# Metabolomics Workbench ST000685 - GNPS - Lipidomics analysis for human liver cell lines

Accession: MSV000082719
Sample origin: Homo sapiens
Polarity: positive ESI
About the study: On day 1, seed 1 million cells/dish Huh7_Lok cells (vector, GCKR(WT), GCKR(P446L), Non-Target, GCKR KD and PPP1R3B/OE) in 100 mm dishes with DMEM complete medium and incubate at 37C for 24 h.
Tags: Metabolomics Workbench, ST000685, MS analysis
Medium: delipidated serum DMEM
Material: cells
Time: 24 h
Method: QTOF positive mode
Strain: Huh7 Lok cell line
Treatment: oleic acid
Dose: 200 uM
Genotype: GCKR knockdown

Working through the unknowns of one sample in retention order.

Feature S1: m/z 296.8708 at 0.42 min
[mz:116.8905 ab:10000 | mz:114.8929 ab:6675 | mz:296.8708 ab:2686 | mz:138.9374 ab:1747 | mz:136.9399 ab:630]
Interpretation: Likely inorganic or metal-containing ion. Estimated probability 0.80.

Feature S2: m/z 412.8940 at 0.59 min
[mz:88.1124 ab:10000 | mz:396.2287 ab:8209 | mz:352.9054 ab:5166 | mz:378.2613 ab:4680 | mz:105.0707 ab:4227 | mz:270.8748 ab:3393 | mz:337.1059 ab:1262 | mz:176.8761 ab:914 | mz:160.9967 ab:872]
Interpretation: Low-mass fragments fit 105.0707 C8H9+, 88.1124 C5H14N+.

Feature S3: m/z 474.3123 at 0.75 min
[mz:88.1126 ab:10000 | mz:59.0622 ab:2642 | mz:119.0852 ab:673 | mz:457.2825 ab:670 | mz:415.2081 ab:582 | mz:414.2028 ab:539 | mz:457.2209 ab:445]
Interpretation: Tentative formulas, best first: C30H40N3O2+ 0.40. Low-mass fragments fit 119.0852 C9H11+, 88.1126 C5H14N+.

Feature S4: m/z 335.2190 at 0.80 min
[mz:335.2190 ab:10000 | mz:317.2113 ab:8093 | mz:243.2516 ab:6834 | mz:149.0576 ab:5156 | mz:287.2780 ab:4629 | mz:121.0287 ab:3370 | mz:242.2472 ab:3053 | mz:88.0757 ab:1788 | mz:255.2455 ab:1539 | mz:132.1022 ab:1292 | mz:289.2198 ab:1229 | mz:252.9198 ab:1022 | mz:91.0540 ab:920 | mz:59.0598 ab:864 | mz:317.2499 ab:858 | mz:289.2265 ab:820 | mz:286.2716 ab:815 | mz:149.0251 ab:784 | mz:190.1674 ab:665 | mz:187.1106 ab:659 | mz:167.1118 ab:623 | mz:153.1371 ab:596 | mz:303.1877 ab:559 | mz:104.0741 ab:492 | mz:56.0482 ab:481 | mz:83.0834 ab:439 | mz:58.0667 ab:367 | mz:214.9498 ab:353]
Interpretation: Tentative composition C20H31O4+. This spectrum alone may not be enough to confirm it.

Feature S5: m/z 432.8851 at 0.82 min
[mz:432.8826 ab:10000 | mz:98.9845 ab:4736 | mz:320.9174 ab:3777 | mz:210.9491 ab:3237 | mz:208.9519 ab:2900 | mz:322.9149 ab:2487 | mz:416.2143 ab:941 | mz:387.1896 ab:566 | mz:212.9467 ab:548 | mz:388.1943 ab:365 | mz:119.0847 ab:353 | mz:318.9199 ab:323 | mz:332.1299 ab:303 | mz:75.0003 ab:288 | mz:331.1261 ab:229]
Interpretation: Likely inorganic or metal-containing ion. Estimated probability 0.80.

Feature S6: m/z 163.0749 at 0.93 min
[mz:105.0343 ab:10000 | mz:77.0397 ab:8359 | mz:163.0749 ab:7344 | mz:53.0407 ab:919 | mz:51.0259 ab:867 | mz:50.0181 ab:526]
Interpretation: Tentative composition C10H11O2+. This spectrum alone may not be enough to confirm it. Estimated probability 0.75.
Structure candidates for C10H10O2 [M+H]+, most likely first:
Allyl benzoate, C=CCOC(=O)c1ccccc1 (0.23)
Benzoylacetone, CC(=O)CC(=O)c1ccccc1 (0.05)
cyclopropyl benzoate, O=C(OC1CC1)c1ccccc1 (0.03)
something else (0.69)

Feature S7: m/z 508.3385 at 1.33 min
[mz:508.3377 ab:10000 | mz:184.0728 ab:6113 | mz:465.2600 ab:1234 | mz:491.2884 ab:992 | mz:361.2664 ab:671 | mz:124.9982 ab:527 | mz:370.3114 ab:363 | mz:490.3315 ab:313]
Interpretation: Fragments: 490.3315 C25H49NO6P+, 184.0728 C5H15NO4P+. Probably LPC 17:1, C25H50NO7P, as [M+H]+. Estimated probability 0.81.

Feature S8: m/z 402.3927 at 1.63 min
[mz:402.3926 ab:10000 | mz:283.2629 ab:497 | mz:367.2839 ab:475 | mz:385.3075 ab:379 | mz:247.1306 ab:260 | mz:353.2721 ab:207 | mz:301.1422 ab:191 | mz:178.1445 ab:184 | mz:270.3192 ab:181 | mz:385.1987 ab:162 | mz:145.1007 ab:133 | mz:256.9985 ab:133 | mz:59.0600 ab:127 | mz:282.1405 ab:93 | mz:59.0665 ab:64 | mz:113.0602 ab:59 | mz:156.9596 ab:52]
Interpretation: Low-mass fragments fit 145.1007 C11H13+, 113.0602 C6H9O2+, 59.0600 C2H7N2+.

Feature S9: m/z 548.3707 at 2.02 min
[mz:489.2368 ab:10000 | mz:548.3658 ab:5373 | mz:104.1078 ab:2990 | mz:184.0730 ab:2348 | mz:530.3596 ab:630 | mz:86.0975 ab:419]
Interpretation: The ion is C28H55NO7P+. This scan alone may not settle the call.

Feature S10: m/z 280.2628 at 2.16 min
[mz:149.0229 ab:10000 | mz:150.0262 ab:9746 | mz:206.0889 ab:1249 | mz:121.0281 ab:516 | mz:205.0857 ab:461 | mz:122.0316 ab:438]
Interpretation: Tentative composition C18H34NO+. This spectrum alone may not be enough to confirm it. Some main peaks are unassigned, so the spectrum may be mixed.

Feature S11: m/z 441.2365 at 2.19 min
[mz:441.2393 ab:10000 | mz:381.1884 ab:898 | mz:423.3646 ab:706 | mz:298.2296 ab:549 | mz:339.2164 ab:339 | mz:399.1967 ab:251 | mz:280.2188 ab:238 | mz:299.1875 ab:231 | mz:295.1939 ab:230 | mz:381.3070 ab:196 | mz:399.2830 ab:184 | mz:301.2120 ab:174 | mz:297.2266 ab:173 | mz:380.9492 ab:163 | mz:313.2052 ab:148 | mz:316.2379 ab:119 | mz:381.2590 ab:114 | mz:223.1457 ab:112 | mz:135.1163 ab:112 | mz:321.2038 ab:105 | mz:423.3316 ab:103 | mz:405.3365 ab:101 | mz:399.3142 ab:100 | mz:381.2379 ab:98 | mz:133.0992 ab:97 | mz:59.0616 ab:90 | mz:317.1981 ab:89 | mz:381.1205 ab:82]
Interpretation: Low-mass fragments fit 135.1163 C10H15+.

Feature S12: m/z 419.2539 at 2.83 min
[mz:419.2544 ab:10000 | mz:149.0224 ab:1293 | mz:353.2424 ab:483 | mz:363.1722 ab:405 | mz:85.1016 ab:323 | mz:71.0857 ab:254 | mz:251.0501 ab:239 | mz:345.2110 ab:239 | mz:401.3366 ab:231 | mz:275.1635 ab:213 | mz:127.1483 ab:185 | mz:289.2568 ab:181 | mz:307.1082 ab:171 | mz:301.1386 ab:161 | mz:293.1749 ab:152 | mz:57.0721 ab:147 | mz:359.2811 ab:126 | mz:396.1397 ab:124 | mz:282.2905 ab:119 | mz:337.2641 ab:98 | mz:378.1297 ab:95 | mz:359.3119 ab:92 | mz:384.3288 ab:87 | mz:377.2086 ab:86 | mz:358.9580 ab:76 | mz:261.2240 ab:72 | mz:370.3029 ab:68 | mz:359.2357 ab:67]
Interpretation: Low-mass fragments fit 127.1483 C9H19+, 85.1016 C6H13+, 71.0857 C5H11+.

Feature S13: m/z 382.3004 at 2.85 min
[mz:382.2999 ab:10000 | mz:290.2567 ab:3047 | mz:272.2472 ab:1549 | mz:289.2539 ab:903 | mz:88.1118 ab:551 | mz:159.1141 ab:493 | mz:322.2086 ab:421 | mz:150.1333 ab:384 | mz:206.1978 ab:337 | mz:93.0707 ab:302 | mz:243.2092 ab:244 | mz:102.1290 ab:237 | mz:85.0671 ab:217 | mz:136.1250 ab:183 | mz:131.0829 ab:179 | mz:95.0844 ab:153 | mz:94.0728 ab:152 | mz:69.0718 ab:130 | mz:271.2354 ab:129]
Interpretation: Low-mass fragments fit 93.0707 C7H9+, 88.1118 C5H14N+.

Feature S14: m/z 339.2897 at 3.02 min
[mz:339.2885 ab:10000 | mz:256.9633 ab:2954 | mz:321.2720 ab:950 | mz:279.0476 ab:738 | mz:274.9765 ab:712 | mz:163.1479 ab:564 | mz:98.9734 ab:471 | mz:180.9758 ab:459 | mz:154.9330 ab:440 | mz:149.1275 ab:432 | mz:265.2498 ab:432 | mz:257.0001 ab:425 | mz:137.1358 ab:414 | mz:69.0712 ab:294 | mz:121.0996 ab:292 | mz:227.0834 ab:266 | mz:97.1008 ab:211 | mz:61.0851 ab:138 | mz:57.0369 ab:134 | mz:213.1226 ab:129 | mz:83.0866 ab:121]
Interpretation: Tentative composition C21H39O3+. This scan alone may not settle the call.

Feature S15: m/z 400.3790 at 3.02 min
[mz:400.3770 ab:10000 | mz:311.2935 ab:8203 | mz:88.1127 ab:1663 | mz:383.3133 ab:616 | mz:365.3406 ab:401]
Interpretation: Main product ions: 365.3406 C24H45O2+, 311.2935 C20H39O2+, 88.1127 C5H14N+. Tentative composition C24H50NO3+. Estimated probability 0.72.
Structure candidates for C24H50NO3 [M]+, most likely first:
2-hydroxyethyl-dimethyl-(2-octadecanoyloxyethyl)azanium, CCCCCCCCCCCCCCCCCC(=O)OCC[N+](C)(C)CCO (0.14)
something else (0.86)

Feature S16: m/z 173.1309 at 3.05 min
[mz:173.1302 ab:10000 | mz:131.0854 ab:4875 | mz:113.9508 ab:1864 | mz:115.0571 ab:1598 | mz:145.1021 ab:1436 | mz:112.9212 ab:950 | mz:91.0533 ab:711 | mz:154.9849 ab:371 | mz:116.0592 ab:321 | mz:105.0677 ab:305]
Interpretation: Low-mass fragments fit 131.0854 C10H11+.

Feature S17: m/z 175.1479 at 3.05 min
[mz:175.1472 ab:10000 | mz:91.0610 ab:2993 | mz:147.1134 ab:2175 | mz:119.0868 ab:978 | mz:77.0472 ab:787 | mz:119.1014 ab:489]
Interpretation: The ion is C13H19+. Possibly formed in the source.

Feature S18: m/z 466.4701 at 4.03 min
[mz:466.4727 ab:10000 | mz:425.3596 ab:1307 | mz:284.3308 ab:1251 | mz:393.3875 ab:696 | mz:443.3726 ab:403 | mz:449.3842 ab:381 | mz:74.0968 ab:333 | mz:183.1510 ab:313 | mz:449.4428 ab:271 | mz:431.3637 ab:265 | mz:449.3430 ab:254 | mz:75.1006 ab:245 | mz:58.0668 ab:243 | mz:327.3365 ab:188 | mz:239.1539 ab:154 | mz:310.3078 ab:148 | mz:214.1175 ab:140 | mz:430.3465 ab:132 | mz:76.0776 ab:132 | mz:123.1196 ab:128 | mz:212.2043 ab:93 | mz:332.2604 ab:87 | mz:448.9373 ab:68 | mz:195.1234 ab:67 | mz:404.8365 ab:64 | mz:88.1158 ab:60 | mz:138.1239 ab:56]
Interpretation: Precursor loses NH3 to 449.4428. Low-mass fragments fit 74.0968 C4H12N+.

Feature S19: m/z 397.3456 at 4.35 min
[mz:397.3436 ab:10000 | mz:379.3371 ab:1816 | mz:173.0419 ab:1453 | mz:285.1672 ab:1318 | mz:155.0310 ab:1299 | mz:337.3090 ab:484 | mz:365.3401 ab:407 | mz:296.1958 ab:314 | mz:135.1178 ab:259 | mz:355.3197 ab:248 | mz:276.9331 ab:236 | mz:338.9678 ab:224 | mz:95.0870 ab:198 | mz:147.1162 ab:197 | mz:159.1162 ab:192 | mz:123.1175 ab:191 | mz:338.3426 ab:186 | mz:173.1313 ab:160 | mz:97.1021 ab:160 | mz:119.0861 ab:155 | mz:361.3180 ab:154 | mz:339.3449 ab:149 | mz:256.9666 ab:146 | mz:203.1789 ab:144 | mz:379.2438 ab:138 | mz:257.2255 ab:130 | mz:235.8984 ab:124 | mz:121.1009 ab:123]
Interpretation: Peaks explained: 379.3371 C28H43+, 173.1313 C13H17+, 159.1162 C12H15+, 147.1162 C11H15+, 135.1178 C10H15+, 123.1175 C9H15+. Tentative composition C28H45O+.
